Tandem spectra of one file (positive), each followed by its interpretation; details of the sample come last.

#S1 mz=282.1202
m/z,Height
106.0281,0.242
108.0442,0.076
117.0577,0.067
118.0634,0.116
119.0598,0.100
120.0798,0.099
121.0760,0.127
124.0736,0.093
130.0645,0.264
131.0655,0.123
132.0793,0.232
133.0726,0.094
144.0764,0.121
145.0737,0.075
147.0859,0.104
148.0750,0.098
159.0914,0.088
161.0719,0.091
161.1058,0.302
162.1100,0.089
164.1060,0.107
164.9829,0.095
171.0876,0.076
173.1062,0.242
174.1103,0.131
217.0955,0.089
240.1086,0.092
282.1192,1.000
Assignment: Neutral losses: C2H2O to 240.1086. Small ions: 164.1060 C10H14NO+, 161.1058 C10H13N2+, 145.0737 C9H9N2+, 120.0798 C8H10N+, 118.0634 C8H8N+. Often a marker: 120.0798 (phenylalanine immonium); isomers are possible. Retention time: 0.6 min.

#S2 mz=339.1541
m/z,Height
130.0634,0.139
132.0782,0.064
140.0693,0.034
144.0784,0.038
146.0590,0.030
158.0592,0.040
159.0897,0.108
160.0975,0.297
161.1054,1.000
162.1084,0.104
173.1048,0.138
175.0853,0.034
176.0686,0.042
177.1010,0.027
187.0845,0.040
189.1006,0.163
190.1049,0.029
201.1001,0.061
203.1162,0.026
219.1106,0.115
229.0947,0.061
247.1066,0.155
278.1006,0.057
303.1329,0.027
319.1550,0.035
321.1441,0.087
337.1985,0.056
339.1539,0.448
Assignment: Small ions: 173.1048 C11H13N2+, 161.1054 C10H13N2+. Retention time: 0.4 min.

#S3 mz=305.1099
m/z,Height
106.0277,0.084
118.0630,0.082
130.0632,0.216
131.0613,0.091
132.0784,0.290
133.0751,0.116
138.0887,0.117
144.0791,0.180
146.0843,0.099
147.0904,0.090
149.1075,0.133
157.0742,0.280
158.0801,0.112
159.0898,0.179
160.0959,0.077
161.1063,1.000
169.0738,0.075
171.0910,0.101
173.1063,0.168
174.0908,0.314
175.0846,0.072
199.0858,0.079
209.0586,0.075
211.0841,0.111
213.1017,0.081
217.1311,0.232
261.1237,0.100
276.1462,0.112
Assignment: Small ions: 157.0742 C10H9N2+, 147.0904 C9H11N2+, 144.0791 C10H10N+, 118.0630 C8H8N+. Retention time: 0.6 min.

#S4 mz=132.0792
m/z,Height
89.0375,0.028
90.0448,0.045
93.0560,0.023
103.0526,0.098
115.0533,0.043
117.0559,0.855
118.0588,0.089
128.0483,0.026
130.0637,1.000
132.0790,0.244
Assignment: The ion is C9H10N+. May be an in-source fragment. Retention time: 0.3 min.

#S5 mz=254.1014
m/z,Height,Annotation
78.0336,0.177,C5H4N+
80.0491,0.146,C5H6N+
104.0480,0.112,C7H6N+
106.0282,1.000,C6H4NO+
106.0647,0.127,C7H8N+
107.0296,0.113,
108.0427,0.318,C6H6NO+
111.0305,0.107,
118.0637,0.173,C8H8N+
121.0734,0.098,
122.0581,0.540,C7H8NO+
130.0629,0.268,
132.0793,0.147,
134.0581,0.745,C8H8NO+
135.0599,0.114,
144.0793,0.113,C10H10N+
148.0740,0.756,C9H10NO+
149.0753,0.104,
150.0548,0.279,
158.0804,0.093,
161.1056,0.177,
162.0532,0.565,
173.1069,0.148,
178.0492,0.204,
179.1159,0.169,
180.0650,0.103,
236.0914,0.109,C13H10N5+
254.1014,0.625,C13H12N5O+ precursor
Assignment: C13H12N5O+; most likely C13H11N5O as [M+H]+. No structure assigned. Confidence 0.84. Retention time: 0.6 min.

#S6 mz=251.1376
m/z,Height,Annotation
78.0332,0.074,C5H4N+
106.0274,1.000,C6H4NO+
106.0637,0.022,
107.0305,0.060,
117.0557,0.032,
118.0630,0.022,
130.0634,0.092,
132.0789,0.044,
148.0742,0.879,C9H10NO+
149.0777,0.083,
161.1053,0.039,
171.0903,0.059,
173.1053,0.020,
189.1009,0.067,C11H13N2O+
203.1162,0.029,
219.0895,0.031,
251.1360,0.070,C13H19N2O3+ precursor
Assignment: Tentative composition C13H19N2O3+. Confidence 0.61. Retention time: 0.4 min.

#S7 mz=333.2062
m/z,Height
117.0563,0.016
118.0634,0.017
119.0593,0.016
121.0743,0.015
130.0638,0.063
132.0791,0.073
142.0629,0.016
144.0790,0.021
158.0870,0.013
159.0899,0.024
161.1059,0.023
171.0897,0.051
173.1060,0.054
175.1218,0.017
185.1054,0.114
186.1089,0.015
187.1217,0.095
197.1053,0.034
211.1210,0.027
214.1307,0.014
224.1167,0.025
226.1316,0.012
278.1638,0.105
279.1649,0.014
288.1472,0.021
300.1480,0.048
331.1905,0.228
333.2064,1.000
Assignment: Likely calcium adduct ion: CaC17H31N3O+. Confidence 0.55. Retention time: 0.6 min.

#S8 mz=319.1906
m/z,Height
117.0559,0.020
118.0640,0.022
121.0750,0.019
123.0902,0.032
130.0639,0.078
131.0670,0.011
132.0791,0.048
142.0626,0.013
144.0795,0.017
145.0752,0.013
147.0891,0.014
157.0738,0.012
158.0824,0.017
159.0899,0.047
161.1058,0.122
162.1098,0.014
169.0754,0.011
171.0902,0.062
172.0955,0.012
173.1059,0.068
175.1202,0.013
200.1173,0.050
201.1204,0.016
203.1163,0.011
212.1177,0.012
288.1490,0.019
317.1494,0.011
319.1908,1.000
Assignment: Neutral losses: CH5N to 288.1490. Small ions: 161.1058 C10H13N2+, 157.0738 C10H9N2+, 144.0795 C10H10N+, 123.0902 C7H11N2+, 121.0750 C7H9N2+, 118.0640 C8H8N+. Retention time: 0.5 min.

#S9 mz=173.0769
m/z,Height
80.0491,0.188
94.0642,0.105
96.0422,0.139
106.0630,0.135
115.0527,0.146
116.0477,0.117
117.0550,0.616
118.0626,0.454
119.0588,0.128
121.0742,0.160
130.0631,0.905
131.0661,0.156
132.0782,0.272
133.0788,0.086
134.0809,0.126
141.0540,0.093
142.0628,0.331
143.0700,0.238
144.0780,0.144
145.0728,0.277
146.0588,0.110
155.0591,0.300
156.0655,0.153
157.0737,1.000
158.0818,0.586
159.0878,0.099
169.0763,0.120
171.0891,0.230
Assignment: Small ions: 121.0742 C7H9N2+, 119.0588 C7H7N2+, 94.0642 C6H8N+. Retention time: 0.4 min.

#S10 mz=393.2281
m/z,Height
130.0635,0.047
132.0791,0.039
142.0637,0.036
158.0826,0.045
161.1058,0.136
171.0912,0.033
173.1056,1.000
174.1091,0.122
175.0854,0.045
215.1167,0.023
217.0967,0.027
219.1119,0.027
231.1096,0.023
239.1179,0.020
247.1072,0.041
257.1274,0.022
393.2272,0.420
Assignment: Small ions: 173.1056 C11H13N2+, 161.1058 C10H13N2+. Retention time: 0.4 min.

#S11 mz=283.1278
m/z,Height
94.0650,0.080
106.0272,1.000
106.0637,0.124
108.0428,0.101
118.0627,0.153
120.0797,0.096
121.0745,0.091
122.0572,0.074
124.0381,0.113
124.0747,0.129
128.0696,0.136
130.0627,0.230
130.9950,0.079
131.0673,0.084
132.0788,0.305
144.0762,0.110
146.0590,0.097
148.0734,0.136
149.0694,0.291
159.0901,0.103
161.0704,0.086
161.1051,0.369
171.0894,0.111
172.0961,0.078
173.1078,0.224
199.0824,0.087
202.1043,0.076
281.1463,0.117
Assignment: Small ions: 161.1051 C10H13N2+, 128.0696 C6H10NO2+, 124.0747 C7H10NO+, 124.0381 C6H6NO2+, 121.0745 C7H9N2+, 120.0797 C8H10N+, 106.0637 C7H8N+. Tentative formulas, best first: C14H15N6O+ (score 0.12, explains 68%). Retention time: 0.6 min.

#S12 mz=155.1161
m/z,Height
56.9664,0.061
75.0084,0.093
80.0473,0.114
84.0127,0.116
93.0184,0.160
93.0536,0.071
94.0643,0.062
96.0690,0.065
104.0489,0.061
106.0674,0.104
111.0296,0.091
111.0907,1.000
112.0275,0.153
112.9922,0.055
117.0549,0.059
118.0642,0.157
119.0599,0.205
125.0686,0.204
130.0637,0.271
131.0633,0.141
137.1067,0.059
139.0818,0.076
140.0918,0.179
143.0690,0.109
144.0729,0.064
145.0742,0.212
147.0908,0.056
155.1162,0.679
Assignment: Small ions: 111.0907 C6H11N2+, 94.0643 C6H8N+. Retention time: 0.3 min.

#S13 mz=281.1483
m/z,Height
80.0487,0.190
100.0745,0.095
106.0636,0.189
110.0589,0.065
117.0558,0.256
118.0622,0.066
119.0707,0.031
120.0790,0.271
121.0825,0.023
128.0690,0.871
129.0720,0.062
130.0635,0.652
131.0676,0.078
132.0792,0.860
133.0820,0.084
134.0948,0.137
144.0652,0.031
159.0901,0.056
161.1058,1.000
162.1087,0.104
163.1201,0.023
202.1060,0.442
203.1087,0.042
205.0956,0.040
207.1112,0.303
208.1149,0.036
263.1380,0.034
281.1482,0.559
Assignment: Small ions: 161.1058 C10H13N2+, 134.0948 C9H12N+, 120.0790 C8H10N+, 110.0589 C6H8NO+, 106.0636 C7H8N+, 100.0745 C5H10NO+, 80.0487 C5H6N+. Often a marker: 120.0790 (phenylalanine immonium); isomers are possible. Tentative formulas, best first: C14H21N2O4+ (score 0.20, explains 83%). Retention time: 0.4 min.

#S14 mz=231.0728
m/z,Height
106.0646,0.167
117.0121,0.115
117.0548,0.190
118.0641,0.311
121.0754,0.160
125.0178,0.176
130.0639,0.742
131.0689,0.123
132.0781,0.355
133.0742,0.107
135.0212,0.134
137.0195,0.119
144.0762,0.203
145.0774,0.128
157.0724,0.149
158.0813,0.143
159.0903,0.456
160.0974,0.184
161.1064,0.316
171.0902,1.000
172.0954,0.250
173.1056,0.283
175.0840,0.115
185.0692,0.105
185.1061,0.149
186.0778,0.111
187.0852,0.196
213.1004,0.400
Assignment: The ion is C10H12N2NaO3+. This ion alone may not settle the call. Retention time: 0.5 min.

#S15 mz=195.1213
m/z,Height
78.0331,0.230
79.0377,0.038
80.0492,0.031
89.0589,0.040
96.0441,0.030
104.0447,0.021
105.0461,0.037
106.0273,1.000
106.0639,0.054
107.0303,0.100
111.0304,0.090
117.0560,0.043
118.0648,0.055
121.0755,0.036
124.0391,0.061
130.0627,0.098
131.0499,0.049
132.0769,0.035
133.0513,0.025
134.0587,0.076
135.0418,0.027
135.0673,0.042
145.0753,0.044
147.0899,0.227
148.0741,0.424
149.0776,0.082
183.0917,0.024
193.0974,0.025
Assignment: Small ions: 147.0899 C9H11N2+, 106.0639 C7H8N+, 78.0331 C5H4N+. Retention time: 0.6 min.

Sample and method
Source: Mus musculus
Instrument: maXis
Study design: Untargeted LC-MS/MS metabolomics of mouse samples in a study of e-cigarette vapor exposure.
Preparation in this study: Standard methanol extraction; Bruker maXis Impact, C18 reversed-phase UHPLC, positive-mode LC-MS/MS, 12 min gradient, 5 uL injection.
Method: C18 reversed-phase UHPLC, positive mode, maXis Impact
Extract: methanol
Data set: SEED - - E-cig
Keywords: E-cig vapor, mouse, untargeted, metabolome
